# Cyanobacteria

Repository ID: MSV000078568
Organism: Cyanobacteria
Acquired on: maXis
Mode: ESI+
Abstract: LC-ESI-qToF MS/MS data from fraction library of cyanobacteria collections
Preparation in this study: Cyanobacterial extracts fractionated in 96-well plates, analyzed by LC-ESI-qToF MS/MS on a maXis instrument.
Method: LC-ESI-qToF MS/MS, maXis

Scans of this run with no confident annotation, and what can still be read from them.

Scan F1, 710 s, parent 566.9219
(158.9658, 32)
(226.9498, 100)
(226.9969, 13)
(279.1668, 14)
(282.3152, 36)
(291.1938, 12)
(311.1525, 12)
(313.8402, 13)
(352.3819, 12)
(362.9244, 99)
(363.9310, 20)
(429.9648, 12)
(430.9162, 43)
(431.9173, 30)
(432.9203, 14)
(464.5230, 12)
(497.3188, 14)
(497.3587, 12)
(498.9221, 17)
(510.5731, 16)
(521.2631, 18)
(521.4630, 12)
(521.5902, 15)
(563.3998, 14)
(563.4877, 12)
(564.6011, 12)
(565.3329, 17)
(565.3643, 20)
Reads as inorganic or metal-containing ion. This scan alone may not settle the call.

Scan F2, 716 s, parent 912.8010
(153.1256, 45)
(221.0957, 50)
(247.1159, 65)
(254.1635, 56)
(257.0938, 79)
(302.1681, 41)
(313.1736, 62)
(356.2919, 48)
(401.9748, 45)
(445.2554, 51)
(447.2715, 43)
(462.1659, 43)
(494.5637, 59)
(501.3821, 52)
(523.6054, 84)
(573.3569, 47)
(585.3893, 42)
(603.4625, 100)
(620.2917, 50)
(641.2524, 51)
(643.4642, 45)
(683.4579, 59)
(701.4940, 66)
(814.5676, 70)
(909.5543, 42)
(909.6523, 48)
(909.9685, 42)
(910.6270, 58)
Ion formula probably C58H106NO6+.

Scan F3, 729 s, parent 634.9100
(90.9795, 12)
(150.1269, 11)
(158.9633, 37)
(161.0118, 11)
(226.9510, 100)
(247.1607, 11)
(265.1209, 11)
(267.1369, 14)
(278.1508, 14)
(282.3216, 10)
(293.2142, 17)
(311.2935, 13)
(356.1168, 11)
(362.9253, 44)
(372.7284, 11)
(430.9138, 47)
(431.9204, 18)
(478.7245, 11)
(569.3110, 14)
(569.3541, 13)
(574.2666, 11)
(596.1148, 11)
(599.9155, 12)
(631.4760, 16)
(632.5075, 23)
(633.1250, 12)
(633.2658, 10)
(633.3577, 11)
Reads as inorganic or metal-containing ion. This scan alone may not settle the call.

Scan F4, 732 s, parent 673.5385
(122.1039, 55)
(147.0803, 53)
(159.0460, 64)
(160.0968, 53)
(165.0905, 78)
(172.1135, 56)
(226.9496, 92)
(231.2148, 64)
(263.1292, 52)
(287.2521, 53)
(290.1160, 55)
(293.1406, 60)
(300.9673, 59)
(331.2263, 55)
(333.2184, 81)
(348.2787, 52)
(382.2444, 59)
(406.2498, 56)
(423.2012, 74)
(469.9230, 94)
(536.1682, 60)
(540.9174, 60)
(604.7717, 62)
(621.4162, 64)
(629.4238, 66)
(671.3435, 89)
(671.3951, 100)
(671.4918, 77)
Ion formula probably C42H73O6+.

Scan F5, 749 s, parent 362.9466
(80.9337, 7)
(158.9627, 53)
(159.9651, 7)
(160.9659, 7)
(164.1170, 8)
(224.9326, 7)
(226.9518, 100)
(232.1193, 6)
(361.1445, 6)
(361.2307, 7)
Reads as inorganic or metal-containing ion.
